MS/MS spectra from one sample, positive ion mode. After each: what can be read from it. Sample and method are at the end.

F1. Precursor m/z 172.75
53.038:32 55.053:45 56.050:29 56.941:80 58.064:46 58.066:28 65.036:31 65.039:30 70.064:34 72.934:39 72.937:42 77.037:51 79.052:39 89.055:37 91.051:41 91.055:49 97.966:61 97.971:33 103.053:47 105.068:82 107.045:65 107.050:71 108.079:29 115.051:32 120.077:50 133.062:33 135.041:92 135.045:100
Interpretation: Formula: undetermined. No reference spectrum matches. Eluted at 10.5 min.

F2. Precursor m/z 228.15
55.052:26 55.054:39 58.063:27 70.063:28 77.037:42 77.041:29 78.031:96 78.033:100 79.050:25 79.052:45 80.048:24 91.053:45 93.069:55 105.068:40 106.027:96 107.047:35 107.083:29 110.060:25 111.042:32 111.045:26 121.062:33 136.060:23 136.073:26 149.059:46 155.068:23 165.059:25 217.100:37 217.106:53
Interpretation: Small ions: 55.054 C4H7+. Formula: undetermined. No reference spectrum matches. Eluted at 10.6 min.

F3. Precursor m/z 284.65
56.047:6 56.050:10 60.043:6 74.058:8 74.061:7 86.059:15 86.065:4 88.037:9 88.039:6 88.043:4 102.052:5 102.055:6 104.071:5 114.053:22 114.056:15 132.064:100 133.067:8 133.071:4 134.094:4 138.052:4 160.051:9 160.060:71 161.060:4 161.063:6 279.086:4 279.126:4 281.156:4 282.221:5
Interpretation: Formula: undetermined. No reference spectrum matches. Eluted at 10.6 min.

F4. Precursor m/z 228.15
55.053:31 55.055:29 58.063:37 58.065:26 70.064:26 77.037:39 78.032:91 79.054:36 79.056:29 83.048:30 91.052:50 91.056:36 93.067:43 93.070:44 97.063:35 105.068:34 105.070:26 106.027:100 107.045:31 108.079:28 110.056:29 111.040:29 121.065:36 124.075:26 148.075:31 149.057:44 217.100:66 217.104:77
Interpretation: Small ions: 93.070 C7H9+, 58.065 C3H8N+. Formula: undetermined. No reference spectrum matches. Eluted at 10.6 min.

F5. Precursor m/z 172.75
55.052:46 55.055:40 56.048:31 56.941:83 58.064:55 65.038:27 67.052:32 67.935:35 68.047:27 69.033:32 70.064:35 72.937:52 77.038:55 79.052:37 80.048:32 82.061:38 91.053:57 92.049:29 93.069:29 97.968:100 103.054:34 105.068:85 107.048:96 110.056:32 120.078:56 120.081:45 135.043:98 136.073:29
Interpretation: Formula: undetermined. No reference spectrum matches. Eluted at 10.6 min.

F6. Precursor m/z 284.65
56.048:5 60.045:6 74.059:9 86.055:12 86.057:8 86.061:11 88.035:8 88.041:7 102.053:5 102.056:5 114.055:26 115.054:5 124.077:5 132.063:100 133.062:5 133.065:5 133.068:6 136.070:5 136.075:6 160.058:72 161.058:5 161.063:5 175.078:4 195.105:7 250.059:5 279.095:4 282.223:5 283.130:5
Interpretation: Small ions: 60.045 C2H6NO+. Formula: undetermined. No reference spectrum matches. Eluted at 10.5 min.

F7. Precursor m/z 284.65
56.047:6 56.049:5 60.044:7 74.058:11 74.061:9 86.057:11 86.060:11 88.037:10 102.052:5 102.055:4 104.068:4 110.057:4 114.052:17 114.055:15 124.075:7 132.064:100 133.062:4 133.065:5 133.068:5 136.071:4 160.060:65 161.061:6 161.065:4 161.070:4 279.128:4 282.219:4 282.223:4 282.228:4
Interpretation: Small ions: 56.049 C3H6N+. Formula: undetermined. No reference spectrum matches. Eluted at 10.6 min.

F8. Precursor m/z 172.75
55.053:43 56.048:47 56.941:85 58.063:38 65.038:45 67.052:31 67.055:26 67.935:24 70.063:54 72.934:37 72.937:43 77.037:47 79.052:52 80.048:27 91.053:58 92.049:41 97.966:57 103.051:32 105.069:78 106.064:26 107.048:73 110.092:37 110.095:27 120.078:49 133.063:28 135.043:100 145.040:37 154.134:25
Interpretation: Formula: undetermined. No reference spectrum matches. Eluted at 10.5 min.

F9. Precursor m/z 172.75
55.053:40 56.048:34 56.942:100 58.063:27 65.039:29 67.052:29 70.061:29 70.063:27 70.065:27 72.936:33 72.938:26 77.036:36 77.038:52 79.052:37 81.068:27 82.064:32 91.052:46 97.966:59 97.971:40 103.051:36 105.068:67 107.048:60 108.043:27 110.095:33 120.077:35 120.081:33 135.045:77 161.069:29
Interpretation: Formula: undetermined. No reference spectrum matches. Eluted at 10.5 min.

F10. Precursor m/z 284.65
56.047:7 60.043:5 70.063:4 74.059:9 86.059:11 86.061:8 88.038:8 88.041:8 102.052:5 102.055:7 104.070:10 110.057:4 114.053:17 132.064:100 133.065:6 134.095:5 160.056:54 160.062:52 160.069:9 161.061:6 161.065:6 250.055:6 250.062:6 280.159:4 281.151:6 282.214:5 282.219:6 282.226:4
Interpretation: Formula: undetermined. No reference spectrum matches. Eluted at 10.5 min.

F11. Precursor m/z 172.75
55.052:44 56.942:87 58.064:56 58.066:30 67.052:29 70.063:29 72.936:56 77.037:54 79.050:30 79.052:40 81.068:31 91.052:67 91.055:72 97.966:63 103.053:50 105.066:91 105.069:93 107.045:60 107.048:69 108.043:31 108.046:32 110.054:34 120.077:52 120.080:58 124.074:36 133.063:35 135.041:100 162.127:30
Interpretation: Formula: undetermined. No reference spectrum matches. Eluted at 10.6 min.

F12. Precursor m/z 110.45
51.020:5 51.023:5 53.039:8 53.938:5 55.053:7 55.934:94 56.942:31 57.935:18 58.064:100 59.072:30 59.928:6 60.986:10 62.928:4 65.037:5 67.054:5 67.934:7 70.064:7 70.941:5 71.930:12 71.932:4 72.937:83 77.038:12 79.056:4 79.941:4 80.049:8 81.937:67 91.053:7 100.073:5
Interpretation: Formula: undetermined. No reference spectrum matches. Eluted at 10.5 min.

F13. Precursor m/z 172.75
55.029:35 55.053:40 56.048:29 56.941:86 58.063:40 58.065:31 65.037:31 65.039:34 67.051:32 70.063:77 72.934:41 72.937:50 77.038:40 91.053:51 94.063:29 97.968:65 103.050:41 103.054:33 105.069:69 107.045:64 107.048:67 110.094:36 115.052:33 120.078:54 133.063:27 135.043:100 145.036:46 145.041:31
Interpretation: Formula: undetermined. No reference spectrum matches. Eluted at 10.5 min.

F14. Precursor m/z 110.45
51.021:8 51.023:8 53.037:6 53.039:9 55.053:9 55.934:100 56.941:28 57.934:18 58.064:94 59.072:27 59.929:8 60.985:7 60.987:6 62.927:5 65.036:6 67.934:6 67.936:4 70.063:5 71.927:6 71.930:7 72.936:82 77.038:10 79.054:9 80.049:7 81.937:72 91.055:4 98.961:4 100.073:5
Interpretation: Formula: undetermined. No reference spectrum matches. Eluted at 10.6 min.

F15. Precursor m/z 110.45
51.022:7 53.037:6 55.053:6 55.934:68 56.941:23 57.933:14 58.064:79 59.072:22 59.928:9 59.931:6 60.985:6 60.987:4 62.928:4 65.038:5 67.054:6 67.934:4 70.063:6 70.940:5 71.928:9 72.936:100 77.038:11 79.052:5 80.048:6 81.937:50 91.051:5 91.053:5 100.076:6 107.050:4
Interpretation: Formula: undetermined. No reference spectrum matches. Eluted at 10.5 min.

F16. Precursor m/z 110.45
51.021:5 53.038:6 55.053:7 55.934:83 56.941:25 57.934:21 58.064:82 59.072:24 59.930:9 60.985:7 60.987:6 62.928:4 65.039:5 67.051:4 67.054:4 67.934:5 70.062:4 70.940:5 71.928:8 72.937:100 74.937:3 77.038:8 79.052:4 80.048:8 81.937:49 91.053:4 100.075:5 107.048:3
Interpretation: Formula: undetermined. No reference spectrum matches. Eluted at 10.5 min.

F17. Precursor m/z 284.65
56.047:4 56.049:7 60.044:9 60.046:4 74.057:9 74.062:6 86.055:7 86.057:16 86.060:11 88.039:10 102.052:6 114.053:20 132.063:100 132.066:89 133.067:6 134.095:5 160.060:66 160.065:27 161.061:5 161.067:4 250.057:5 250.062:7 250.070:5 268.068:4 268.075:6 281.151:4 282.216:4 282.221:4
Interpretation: Small ions: 56.049 C3H6N+. Formula: undetermined. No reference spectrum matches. Eluted at 10.5 min.

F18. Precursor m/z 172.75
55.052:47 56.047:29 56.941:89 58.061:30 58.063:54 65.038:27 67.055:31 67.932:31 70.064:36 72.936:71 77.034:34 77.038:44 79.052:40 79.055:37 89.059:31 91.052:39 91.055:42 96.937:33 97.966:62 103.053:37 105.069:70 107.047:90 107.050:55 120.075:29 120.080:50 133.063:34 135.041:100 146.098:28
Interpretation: Formula: undetermined. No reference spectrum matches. Eluted at 10.6 min.

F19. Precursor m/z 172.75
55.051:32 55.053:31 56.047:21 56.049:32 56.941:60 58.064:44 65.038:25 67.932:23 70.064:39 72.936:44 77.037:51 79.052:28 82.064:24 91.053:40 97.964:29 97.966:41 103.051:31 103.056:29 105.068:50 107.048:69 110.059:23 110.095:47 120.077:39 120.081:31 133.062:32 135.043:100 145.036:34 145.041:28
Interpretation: Formula: undetermined. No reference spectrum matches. Eluted at 10.5 min.

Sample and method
Species named by the depositors: Water
Preparation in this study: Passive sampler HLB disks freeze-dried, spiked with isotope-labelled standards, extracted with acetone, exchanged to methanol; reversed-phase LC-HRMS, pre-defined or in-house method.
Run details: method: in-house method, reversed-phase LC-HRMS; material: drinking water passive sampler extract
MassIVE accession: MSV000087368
